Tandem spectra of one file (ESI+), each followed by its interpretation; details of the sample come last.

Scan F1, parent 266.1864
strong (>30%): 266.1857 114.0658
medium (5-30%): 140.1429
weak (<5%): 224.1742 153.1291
Formula candidates: C14H24N3O2+ 0.87. Top candidate: [M+H]+ of C14H23N3O2. If C14H24N3O2+: fragments: 140.1429 C9H18N+, 114.0658 C4H8N3O+. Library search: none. RT = 5.2 min

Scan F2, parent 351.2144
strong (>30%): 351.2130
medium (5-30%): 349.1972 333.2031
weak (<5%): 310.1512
Composition C18H32NaO5+; not identified further. RT = 5.3 min

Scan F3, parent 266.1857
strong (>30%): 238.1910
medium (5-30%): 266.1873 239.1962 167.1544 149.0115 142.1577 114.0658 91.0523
Mass differences fit CO to 238.1910. Fragments with one fitting formula: 167.1544 C10H19N2+, 114.0658 C4H8N3O+. Formula candidates: C14H24N3O2+ 0.13. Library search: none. RT = 5.7 min

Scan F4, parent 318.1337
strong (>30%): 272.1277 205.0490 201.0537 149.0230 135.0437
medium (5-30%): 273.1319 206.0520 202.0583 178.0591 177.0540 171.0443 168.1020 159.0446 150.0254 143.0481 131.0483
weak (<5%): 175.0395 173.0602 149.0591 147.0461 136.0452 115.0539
Tentatively Piperodione, O=C(CCC(=O)c1ccc2c(c1)OCO2)C(=O)N1CCCCC1 (C17H19NO5, [M+H]+). Estimated probability 0.56. RT = 5.6 min.
Candidates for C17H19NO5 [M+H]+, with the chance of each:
  Piperodione, O=C(CCC(=O)c1ccc2c(c1)OCO2)C(=O)N1CCCCC1: 0.56
  CC(C)C(NC(=O)C=CC=Cc1ccc2c(c1)OCO2)C(=O)O: 0.03
  none of these: 0.41
Annotated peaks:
  m/z 115.0539 C9H7+
  m/z 131.0483 C9H7O+
  m/z 135.0437 C8H7O2+
  m/z 143.0481 C10H7O+
  m/z 149.0230 C8H5O3+
  m/z 159.0446 C10H7O2+
  m/z 168.1020 C9H14NO2+
  m/z 171.0443 C11H7O2+
  m/z 177.0540 C10H9O3+
  m/z 201.0537 C12H9O3+
  m/z 205.0490 C11H9O4+
  m/z 272.1277 C16H18NO3+ loss of CH2O2

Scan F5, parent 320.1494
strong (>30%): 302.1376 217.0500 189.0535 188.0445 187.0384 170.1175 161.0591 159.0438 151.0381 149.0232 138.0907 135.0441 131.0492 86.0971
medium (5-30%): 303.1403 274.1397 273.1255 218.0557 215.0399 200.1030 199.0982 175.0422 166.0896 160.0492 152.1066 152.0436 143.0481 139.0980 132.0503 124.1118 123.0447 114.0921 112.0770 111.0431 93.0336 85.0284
Tentatively O=C(C=CC(O)C(O)c1ccc2c(c1)OCO2)N1CCCCC1 (C17H21NO5, [M+H]+). Likely class: Benzodioxoles. Estimated probability 0.56. RT = 4.3 min.
Candidates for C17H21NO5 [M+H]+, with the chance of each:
  O=C(C=CC(O)C(O)c1ccc2c(c1)OCO2)N1CCCCC1: 0.56
  O=C(C(O)C(O)C=Cc1ccc2c(c1)OCO2)N1CCCCC1: 0.08
  none of these: 0.36
Annotated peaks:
  m/z 85.0284 C4H5O2+
  m/z 86.0971 C5H12N+
  m/z 93.0336 C6H5O+
  m/z 111.0431 C6H7O2+
  m/z 114.0921 C6H12NO+
  m/z 123.0447 C7H7O2+
  m/z 124.1118 C8H14N+
  m/z 131.0492 C9H7O+
  m/z 135.0441 C8H7O2+
  m/z 138.0907 C8H12NO+
  m/z 143.0481 C10H7O+
  m/z 149.0232 C8H5O3+
  m/z 151.0381 C8H7O3+
  m/z 152.1066 C9H14NO+
  m/z 159.0438 C10H7O2+
  m/z 161.0591 C10H9O2+
  m/z 170.1175 C9H16NO2+
  m/z 187.0384 C11H7O3+
  m/z 199.0982 C13H13NO+•
  m/z 217.0500 C12H9O4+
  m/z 302.1376 C17H20NO4+ loss of H2O

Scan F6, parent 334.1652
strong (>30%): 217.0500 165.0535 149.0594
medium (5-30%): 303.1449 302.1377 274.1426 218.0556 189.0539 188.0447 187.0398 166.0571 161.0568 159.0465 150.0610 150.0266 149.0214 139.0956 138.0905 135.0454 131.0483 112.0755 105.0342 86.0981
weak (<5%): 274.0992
Composition C18H24NO5+; not identified further. Estimated probability 0.93. RT = 4.9 min.
Annotated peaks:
  m/z 105.0342 C7H5O+
  m/z 112.0755 C6H10NO+
  m/z 131.0483 C9H7O+
  m/z 138.0905 C8H12NO+
  m/z 149.0594 C9H9O2+
  m/z 187.0398 C11H7O3+
  m/z 189.0539 C11H9O3+
  m/z 217.0500 C12H9O4+
  m/z 274.1426 C16H20NO3+ loss of C2H4O2
  m/z 302.1377 C17H20NO4+ loss of CH4O

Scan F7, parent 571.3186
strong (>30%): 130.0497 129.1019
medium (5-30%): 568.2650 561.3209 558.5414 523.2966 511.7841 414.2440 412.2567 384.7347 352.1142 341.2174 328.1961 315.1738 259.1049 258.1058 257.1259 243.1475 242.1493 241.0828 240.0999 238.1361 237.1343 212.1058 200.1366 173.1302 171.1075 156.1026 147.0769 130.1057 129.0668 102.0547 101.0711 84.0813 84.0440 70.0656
Fragments with one fitting formula: 156.1026 C8H14NO2+, 130.0497 C5H8NO3+, 102.0547 C4H8NO2+, 101.0711 C4H9N2O+, 84.0813 C5H10N+, 84.0440 C4H6NO+, 70.0656 C4H8N+. Commonly read as 84.0813 (lysine or pipecolate immonium), 84.0440 (glutamate or glutamine fragment), though other structures fit. Formula: undetermined. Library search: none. RT = 3.6 min

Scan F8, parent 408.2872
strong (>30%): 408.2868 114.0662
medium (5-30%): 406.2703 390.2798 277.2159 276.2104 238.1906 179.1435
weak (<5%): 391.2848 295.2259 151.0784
Fragments with one fitting formula: 114.0662 C4H8N3O+. Formula candidates: C22H38N3O4+ 0.14. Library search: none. RT = 5.4 min

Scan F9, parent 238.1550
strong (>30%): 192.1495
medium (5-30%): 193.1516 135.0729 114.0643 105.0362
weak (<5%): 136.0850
Ion C12H20N3O2+, likely [M+H]+ of C12H19N3O2; structure open. Estimated probability 0.80. RT = 5.1 min.
Annotated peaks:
  m/z 192.1495 C11H18N3+ loss of CH2O2

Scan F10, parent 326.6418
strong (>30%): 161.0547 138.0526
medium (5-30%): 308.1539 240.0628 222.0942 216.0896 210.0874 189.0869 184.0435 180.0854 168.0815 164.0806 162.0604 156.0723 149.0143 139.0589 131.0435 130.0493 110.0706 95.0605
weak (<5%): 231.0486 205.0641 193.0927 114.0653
Fragments with one fitting formula: 110.0706 C5H8N3+, 95.0605 C5H7N2+. Formula: undetermined. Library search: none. RT = 3.7 min

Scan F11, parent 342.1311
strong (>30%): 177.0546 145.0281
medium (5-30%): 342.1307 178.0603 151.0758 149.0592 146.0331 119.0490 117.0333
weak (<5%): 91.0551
Fragments with one fitting formula: 151.0758 C9H11O2+. Formula candidates: C17H21NNaO5+ 0.23. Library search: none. RT = 4.5 min

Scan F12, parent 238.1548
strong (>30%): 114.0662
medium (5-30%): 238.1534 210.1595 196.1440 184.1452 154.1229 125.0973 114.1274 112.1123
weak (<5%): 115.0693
Formula candidates: C12H20N3O2+ 0.77. If C12H20N3O2+: fragments: 210.1595 C11H20N3O+, 196.1440 C10H18N3O+, 184.1452 C9H18N3O+, 154.1229 C9H16NO+, 114.1274 C7H16N+, 114.0662 C4H8N3O+, 112.1123 C7H14N+. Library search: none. RT = 4.1 min

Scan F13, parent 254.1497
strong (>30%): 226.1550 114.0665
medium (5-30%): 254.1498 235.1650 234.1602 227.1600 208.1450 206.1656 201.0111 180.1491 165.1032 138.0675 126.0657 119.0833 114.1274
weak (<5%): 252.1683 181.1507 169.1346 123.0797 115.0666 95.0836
Mass differences fit CO to 226.1550, CH2O2 to 208.1450, C2H2O3 to 180.1491. Formula candidates: C12H20N3O3+ 0.94. Top candidate: [M+H]+ of C12H19N3O3. If C12H20N3O3+: fragment formulas: 226.1550 C11H20N3O2+, 208.1450 C11H18N3O+, 180.1491 C10H18N3+, 126.0657 C5H8N3O+, 123.0797 C8H11O+, 114.1274 C7H16N+, 114.0665 C4H8N3O+. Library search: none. RT = 4.0 min

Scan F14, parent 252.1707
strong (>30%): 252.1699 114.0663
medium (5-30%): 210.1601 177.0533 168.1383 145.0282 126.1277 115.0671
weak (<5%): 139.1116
Formula candidates: C13H22N3O2+ 0.69. If C13H22N3O2+: main product ions: 210.1601 C11H20N3O+, 168.1383 C10H18NO+, 139.1116 C9H15O+, 126.1277 C8H16N+, 114.0663 C4H8N3O+. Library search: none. RT = 4.7 min

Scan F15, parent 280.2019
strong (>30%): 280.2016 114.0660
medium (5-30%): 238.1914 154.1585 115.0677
Formula candidates: C15H26N3O2+ 0.85. Top candidate: [M+H]+ of C15H25N3O2. If C15H26N3O2+: fragments: 238.1914 C13H24N3O+, 154.1585 C10H20N+, 114.0660 C4H8N3O+. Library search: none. RT = 5.6 min

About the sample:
Source given for the study: food metagenome
MS platform: maXis
Material: food and beverage
Extract: ethanol
Method: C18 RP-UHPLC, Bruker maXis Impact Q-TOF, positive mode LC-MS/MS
Project: Global Foodomics dataset 3500
MassIVE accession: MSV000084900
